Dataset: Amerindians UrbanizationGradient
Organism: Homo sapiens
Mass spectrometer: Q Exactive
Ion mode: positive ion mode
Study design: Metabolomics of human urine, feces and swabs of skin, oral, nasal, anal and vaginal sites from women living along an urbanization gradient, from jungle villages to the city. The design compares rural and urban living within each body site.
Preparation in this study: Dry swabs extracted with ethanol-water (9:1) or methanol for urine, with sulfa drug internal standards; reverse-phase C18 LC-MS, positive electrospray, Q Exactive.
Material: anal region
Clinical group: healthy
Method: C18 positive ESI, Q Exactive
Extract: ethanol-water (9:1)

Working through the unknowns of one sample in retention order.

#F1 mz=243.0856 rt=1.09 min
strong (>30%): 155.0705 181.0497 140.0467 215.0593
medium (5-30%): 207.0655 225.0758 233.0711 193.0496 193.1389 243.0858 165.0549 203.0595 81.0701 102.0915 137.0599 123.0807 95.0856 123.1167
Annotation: [M+H]+ of C11H14O6; best candidate, uncertain: 2,3-dihydroxy-1-(4-hydroxy-3,5-dimethoxyphenyl)propan-1-one, COc1cc(C(=O)C(O)CO)cc(OC)c1O. Estimated probability 0.56.
Peaks:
- m/z 243.0858 C11H15O6+ (precursor)
- m/z 225.0758 C11H13O5+ (loss of H2O)
- m/z 207.0655 C11H11O4+ (loss of 2 H2O)
- m/z 193.0496 C10H9O4+ (loss of CH6O2)
- m/z 181.0497 C9H9O4+ (loss of C2H6O2)
- m/z 165.0549 C9H9O3+ (loss of C2H6O3)
- m/z 155.0705 C8H11O3+ (loss of C3H4O3)
- m/z 140.0467 C7H8O3+•
- m/z 137.0599 C8H9O2+
- m/z 123.0807 C8H11O+
- m/z 95.0856 C7H11+
- m/z 81.0701 C6H9+
Possible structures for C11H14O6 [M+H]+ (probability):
- 2,3-dihydroxy-1-(4-hydroxy-3,5-dimethoxyphenyl)propan-1-one, COc1cc(C(=O)C(O)CO)cc(OC)c1O (0.56)
- methyl 2-hydroxy-2-(4-hydroxy-3,5-dimethoxyphenyl)acetate, COC(=O)C(O)c1cc(OC)c(O)c(OC)c1 (0.04)
- syringylglycerol, COc1cc(C(=O)OCCO)cc(OC)c1O (0.03)
- other (0.37)

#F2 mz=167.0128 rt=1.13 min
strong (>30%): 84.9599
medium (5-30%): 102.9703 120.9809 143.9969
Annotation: Likely inorganic or metal-containing ion. Estimated probability 0.80.

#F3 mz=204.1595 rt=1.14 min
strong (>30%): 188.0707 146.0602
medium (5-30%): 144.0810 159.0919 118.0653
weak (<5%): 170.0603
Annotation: Best ion formula, uncertain: C10H22NO3+. This scan alone may not settle the call. Some main peaks are unassigned, so the spectrum may be mixed.

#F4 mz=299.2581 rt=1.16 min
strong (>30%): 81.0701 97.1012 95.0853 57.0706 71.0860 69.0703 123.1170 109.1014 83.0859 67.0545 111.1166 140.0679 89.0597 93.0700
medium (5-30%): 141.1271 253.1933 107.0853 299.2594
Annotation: C18H35O3+; most likely C18H34O3 as [M+H]+. No structure assigned. Estimated probability 0.81.
Peaks:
- m/z 299.2594 C18H35O3+ (precursor)
- m/z 141.1271 C9H17O+
- m/z 123.1170 C9H15+
- m/z 111.1166 C8H15+
- m/z 109.1014 C8H13+
- m/z 107.0853 C8H11+
- m/z 97.1012 C7H13+
- m/z 95.0853 C7H11+
- m/z 93.0700 C7H9+
- m/z 83.0859 C6H11+
- m/z 81.0701 C6H9+
- m/z 71.0860 C5H11+
- m/z 69.0703 C5H9+
- m/z 67.0545 C5H7+
- m/z 57.0706 C4H9+
Possible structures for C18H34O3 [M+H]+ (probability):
- 9-Oxooctadecanoic acid, CCCCCCCCCC(=O)CCCCCCCC(=O)O (0.46)
- 10-Oxooctadecanoic acid, CCCCCCCCC(=O)CCCCCCCCC(=O)O (0.05)
- FA 18:1+1O, CCCCCCCCC1OC1CCCCCCCC(=O)O (0.04)
- other (0.45)

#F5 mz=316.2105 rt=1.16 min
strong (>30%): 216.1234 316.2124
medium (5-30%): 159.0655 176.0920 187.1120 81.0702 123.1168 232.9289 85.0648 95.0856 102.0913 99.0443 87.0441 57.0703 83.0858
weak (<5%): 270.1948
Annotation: [M+H]+ of C16H29NO5; best candidate, uncertain: COC(=O)CCC(=O)OCCN1C(C)(C)CC(O)CC1(C)C. Estimated probability 0.63.
Peaks:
- m/z 316.2124 C16H30NO5+ (precursor)
- m/z 216.1234 C10H18NO4+
- m/z 187.1120 C13H15O+
- m/z 176.0920 C7H14NO4+
- m/z 159.0655 C7H11O4+
- m/z 123.1168 C9H15+
- m/z 102.0913 C5H12NO+
- m/z 99.0443 C5H7O2+
- m/z 95.0856 C7H11+
- m/z 87.0441 C4H7O2+
- m/z 85.0648 C5H9O+
- m/z 83.0858 C6H11+
- m/z 81.0702 C6H9+
- m/z 57.0703 C4H9+
Possible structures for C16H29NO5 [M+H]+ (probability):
- COC(=O)CCC(=O)OCCN1C(C)(C)CC(O)CC1(C)C (0.63)
- C=C(CC(=O)OC)OOCCN1C(C)(C)CC(O)CC1(C)C (0.06)
- COC(=O)CCC(=O)OCCN1C(C)(C)CCC(O)C1(C)C (0.03)
- other (0.28)

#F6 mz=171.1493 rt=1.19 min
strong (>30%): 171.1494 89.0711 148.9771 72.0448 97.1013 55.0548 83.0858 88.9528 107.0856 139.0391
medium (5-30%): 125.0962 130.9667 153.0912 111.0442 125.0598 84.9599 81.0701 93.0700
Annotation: Best ion formula, uncertain: C9H19N2O+. Estimated probability 0.59.
Peaks:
- m/z 171.1494 C9H19N2O+ (precursor)
- m/z 125.0962 C8H13O+ (loss of CH6N2)
- m/z 107.0856 C8H11+ (loss of CH8N2O)
- m/z 97.1013 C7H13+ (loss of C2H6N2O)
- m/z 93.0700 C7H9+ (loss of C2H10N2O)
- m/z 89.0711 C3H9N2O+ (loss of C6H10)
- m/z 83.0858 C6H11+ (loss of C3H8N2O)
- m/z 81.0701 C6H9+ (loss of C3H10N2O)
- m/z 72.0448 C3H6NO+ (loss of C6H13N)
- m/z 55.0548 C4H7+

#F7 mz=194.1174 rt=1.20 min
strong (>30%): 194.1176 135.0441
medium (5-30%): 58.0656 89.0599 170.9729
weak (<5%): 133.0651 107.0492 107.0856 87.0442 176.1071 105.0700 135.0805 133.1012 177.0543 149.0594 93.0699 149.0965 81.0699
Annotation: C11H16NO2+; most likely C11H15NO2 as [M+H]+. No structure assigned. Estimated probability 0.84.
Peaks:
- m/z 194.1176 C11H16NO2+ (precursor)
- m/z 176.1071 C11H14NO+ (loss of H2O)
- m/z 149.0965 C10H13O+ (loss of CH3NO)
- m/z 149.0594 C9H9O2+ (loss of C2H7N)
- m/z 135.0805 C9H11O+ (loss of C2H5NO)
- m/z 135.0441 C8H7O2+ (loss of C3H9N)
- m/z 133.0651 C9H9O+ (loss of C2H7NO)
- m/z 107.0856 C8H11+ (loss of C3H5NO2)
- m/z 107.0492 C7H7O+ (loss of C4H9NO)
- m/z 105.0700 C8H9+ (loss of C3H7NO2)
- m/z 93.0699 C7H9+
- m/z 87.0442 C4H7O2+
- m/z 81.0699 C6H9+
- m/z 58.0656 C3H8N+

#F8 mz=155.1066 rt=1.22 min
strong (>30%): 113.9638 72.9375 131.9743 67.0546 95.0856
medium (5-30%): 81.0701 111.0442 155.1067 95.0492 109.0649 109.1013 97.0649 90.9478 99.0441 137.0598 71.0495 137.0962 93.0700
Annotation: C9H15O2+; most likely C9H14O2 as [M+H]+. No structure assigned.

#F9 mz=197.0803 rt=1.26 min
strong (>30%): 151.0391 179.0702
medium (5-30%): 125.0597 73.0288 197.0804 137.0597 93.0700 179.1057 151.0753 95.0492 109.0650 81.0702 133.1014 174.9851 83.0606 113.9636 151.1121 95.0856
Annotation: [M+H]+ of C10H12O4; best candidate, uncertain: beta-Hydroxypropiovanillone, COc1cc(C(=O)CCO)ccc1O. Estimated probability 0.61.
Peaks:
- m/z 197.0804 C10H13O4+ (precursor)
- m/z 179.0702 C10H11O3+ (loss of H2O)
- m/z 151.0753 C9H11O2+ (loss of CH2O2)
- m/z 151.0391 C8H7O3+ (loss of C2H6O)
- m/z 137.0597 C8H9O2+ (loss of C2H4O2)
- m/z 125.0597 C7H9O2+ (loss of C3H4O2)
- m/z 109.0650 C7H9O+ (loss of C3H4O3)
- m/z 95.0856 C7H11+
- m/z 95.0492 C6H7O+
- m/z 93.0700 C7H9+
- m/z 81.0702 C6H9+
- m/z 73.0288 C3H5O2+
Possible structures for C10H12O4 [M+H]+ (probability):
- beta-Hydroxypropiovanillone, COc1cc(C(=O)CCO)ccc1O (0.61)
- 2,4'-dihydroxy-3'-methoxypropiophenone, COc1cc(C(=O)C(C)O)ccc1O (0.03)
- other (0.36)

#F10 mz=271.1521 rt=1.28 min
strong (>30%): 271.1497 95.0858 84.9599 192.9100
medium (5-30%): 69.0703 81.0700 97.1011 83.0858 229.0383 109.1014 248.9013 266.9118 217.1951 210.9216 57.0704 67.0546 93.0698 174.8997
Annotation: Best ion formula, uncertain: C12H24NaO5+. This scan alone may not settle the call. Estimated probability 0.71.
Peaks:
- m/z 271.1497 C12H24NaO5+ (precursor)
- m/z 109.1014 C8H13+
- m/z 97.1011 C7H13+
- m/z 95.0858 C7H11+
- m/z 93.0698 C7H9+
- m/z 83.0858 C6H11+
- m/z 81.0700 C6H9+
- m/z 69.0703 C5H9+
- m/z 67.0546 C5H7+
- m/z 57.0704 C4H9+

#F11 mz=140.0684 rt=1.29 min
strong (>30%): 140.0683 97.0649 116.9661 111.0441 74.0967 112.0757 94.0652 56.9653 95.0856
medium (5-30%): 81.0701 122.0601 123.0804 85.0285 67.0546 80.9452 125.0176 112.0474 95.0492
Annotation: Best ion formula, uncertain: C5H11NNaO2+. This spectrum alone may not be enough to confirm it. Some main peaks are unassigned, so the spectrum may be mixed.

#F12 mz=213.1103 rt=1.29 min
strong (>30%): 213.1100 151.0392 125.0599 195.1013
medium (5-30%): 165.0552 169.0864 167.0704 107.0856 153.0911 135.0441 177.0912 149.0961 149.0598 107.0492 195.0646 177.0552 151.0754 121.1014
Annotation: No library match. Formula: undetermined. Low-mass fragments fit 107.0856 C8H11+.

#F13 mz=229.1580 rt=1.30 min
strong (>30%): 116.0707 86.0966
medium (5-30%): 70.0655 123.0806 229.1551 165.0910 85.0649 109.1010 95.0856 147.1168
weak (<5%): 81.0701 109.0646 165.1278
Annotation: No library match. Formula: undetermined. Low-mass fragments fit 147.1168 C11H15+, 109.1010 C8H13+, 95.0856 C7H11+.

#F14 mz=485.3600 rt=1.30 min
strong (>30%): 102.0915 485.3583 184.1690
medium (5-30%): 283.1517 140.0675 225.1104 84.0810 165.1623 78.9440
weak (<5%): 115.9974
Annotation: [M+H]+ of C26H48N2O6; a weak lead is CC1(C)CC(OC(=O)CCC(=O)OC2CC(C)(C)N(CCO)C(C)(C)C2)CC(C)(C)N1CCO or something close to it. Estimated probability 0.52.
Peaks:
- m/z 485.3583 C26H49N2O6+ (precursor)
- m/z 184.1690 C11H22NO+
- m/z 115.9974 C3H2NO4+
- m/z 102.0915 C5H12NO+
- m/z 84.0810 C5H10N+
Possible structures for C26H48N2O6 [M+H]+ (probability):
- CC1(C)CC(OC(=O)CCC(=O)OC2CC(C)(C)N(CCO)C(C)(C)C2)CC(C)(C)N1CCO (0.39)
- CCON1C(C)(C)CC(OC(=O)CCC(=O)OC2CC(C)(C)N(OCC)C(C)(C)C2)CC1(C)C (0.06)
- other (0.55)

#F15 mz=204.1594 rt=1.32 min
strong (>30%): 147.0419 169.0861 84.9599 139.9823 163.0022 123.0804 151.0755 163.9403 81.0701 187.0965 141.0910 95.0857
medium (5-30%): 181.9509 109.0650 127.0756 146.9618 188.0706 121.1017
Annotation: C10H22NO3+; most likely C10H18O3 as [M+NH4]+. No structure assigned. Some main peaks are unassigned, so the spectrum may be mixed.

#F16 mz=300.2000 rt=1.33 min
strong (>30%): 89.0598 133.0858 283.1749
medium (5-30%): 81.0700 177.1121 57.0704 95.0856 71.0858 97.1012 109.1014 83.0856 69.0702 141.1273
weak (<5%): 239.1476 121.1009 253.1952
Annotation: [M+NH4]+ of C12H26O7, probably Hexaethylene glycol, OCCOCCOCCOCCOCCOCCO. Estimated probability 0.89.
Peaks:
- m/z 283.1749 C12H27O7+ (loss of NH3)
- m/z 239.1476 C10H23O6+ (piece *OCCOCCOCCOCCOCCO)
- m/z 141.1273 C9H17O+
- m/z 109.1014 C8H13+
- m/z 97.1012 C7H13+
- m/z 95.0856 C7H11+
- m/z 89.0598 C4H9O2+ (piece *CCOCCO)
- m/z 83.0856 C6H11+
- m/z 81.0700 C6H9+
- m/z 71.0858 C5H11+
- m/z 69.0702 C5H9+
- m/z 57.0704 C4H9+
Possible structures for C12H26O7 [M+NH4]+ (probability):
- Hexaethylene glycol, OCCOCCOCCOCCOCCOCCO (0.89)
- other (0.11)

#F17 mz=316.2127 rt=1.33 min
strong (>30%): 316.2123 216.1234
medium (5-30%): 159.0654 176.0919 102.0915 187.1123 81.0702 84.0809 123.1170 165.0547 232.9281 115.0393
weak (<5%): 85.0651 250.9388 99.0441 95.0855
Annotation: [M+H]+ of C16H29NO5; best candidate, uncertain: COC(=O)CCC(=O)OCCN1C(C)(C)CC(O)CC1(C)C. Estimated probability 0.62.
Peaks:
- m/z 316.2123 C16H30NO5+ (precursor)
- m/z 216.1234 C10H18NO4+
- m/z 187.1123 C13H15O+
- m/z 176.0919 C7H14NO4+
- m/z 165.0547 C9H9O3+
- m/z 159.0654 C7H11O4+
- m/z 123.1170 C9H15+
- m/z 115.0393 C5H7O3+
- m/z 102.0915 C5H12NO+
- m/z 99.0441 C5H7O2+
- m/z 95.0855 C7H11+
- m/z 85.0651 C5H9O+
- m/z 84.0809 C5H10N+
- m/z 81.0702 C6H9+
Possible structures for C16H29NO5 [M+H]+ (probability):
- COC(=O)CCC(=O)OCCN1C(C)(C)CC(O)CC1(C)C (0.62)
- C=C(CC(=O)OC)OOCCN1C(C)(C)CC(O)CC1(C)C (0.06)
- COC(=O)CCC(=O)OCCN1C(C)(C)CCC(O)C1(C)C (0.03)
- other (0.29)

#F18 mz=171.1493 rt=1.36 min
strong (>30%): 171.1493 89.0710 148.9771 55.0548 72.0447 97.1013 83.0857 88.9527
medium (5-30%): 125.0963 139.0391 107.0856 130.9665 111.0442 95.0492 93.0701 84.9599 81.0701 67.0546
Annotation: Best ion formula, uncertain: C9H19N2O+. Estimated probability 0.57.
Peaks:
- m/z 171.1493 C9H19N2O+ (precursor)
- m/z 125.0963 C8H13O+ (loss of CH6N2)
- m/z 107.0856 C8H11+ (loss of CH8N2O)
- m/z 97.1013 C7H13+ (loss of C2H6N2O)
- m/z 93.0701 C7H9+ (loss of C2H10N2O)
- m/z 89.0710 C3H9N2O+ (loss of C6H10)
- m/z 83.0857 C6H11+ (loss of C3H8N2O)
- m/z 81.0701 C6H9+ (loss of C3H10N2O)
- m/z 72.0447 C3H6NO+ (loss of C6H13N)
- m/z 67.0546 C5H7+
- m/z 55.0548 C4H7+

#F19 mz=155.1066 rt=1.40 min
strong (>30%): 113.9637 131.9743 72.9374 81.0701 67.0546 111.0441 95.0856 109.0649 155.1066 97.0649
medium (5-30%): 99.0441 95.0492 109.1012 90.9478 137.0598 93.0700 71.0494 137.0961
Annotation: C9H15O2+; most likely C9H14O2 as [M+H]+. No structure assigned. Estimated probability 0.90.
Peaks:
- m/z 155.1066 C9H15O2+ (precursor)
- m/z 137.0961 C9H13O+ (loss of H2O)
- m/z 111.0441 C6H7O2+ (loss of C3H8)
- m/z 109.1012 C8H13+ (loss of CH2O2)
- m/z 109.0649 C7H9O+ (loss of C2H6O)
- m/z 99.0441 C5H7O2+ (loss of C4H8)
- m/z 97.0649 C6H9O+ (loss of C3H6O)
- m/z 95.0856 C7H11+ (loss of C2H4O2)
- m/z 95.0492 C6H7O+ (loss of C3H8O)
- m/z 93.0700 C7H9+ (loss of C2H6O2)
- m/z 81.0701 C6H9+ (loss of C3H6O2)
- m/z 71.0494 C4H7O+ (loss of C5H8O)
- m/z 67.0546 C5H7+ (loss of C4H8O2)

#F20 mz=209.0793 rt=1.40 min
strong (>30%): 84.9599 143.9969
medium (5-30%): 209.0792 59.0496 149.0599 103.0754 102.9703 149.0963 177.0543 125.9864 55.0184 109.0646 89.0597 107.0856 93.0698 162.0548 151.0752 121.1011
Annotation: Best ion formula, uncertain: C11H13O4+. This scan alone may not settle the call.

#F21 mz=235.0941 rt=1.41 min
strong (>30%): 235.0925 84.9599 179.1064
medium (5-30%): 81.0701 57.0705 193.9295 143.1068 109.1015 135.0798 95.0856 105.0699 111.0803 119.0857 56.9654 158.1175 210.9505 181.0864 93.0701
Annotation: C11H16NaO4+; most likely C11H16O4 as [M+Na]+. No structure assigned. This scan alone may not settle the call. Estimated probability 0.85.
Peaks:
- m/z 235.0925 C11H16NaO4+ (precursor)
- m/z 181.0864 C10H13O3+ (loss of CH3NaO)
- m/z 143.1068 C8H15O2+ (loss of C3HNaO2)
- m/z 135.0798 C9H11O+
- m/z 119.0857 C9H11+
- m/z 111.0803 C7H11O+
- m/z 109.1015 C8H13+
- m/z 105.0699 C8H9+
- m/z 95.0856 C7H11+
- m/z 93.0701 C7H9+
- m/z 81.0701 C6H9+
- m/z 57.0705 C4H9+

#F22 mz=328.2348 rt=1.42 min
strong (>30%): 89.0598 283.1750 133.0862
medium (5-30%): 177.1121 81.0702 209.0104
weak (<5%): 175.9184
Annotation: [M+NH4]+ of C14H30O7; best candidate, uncertain: CCOCCOCCOCCOCCOCCOCCO. Estimated probability 0.63.
Peaks:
- m/z 283.1750 C12H27O7+ (loss of C2H7N)
- m/z 177.1121 C8H17O4+
- m/z 89.0598 C4H9O2+
- m/z 81.0702 C6H9+
Possible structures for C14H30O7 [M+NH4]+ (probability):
- CCOCCOCCOCCOCCOCCOCCO (0.63)
- other (0.37)

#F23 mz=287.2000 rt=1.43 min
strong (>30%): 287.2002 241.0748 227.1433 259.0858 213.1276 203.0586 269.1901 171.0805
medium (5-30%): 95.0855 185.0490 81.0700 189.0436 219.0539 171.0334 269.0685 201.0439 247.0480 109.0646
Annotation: C19H27O2+; most likely C19H26O2 as [M+H]+. No structure assigned.

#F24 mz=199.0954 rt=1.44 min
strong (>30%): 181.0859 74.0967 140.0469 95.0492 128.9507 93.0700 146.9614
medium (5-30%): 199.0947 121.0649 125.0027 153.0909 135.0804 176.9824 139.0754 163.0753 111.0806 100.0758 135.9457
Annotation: Composition C10H15O4+; not identified further. This scan alone may not settle the call. Estimated probability 0.97.
Peaks:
- m/z 199.0947 C10H15O4+ (precursor)
- m/z 181.0859 C10H13O3+ (loss of H2O)
- m/z 163.0753 C10H11O2+ (loss of 2 H2O)
- m/z 153.0909 C9H13O2+ (loss of CH2O2)
- m/z 140.0469 C7H8O3+•
- m/z 139.0754 C8H11O2+ (loss of C2H4O2)
- m/z 135.0804 C9H11O+ (loss of CH2O2 + H2O)
- m/z 121.0649 C8H9O+ (loss of C2H6O3)
- m/z 111.0806 C7H11O+ (loss of C3H4O3)
- m/z 95.0492 C6H7O+
- m/z 93.0700 C7H9+

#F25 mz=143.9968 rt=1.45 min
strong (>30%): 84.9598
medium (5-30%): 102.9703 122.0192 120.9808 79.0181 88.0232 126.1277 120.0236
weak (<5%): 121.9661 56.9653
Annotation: Likely inorganic or metal-containing ion. Estimated probability 0.80.
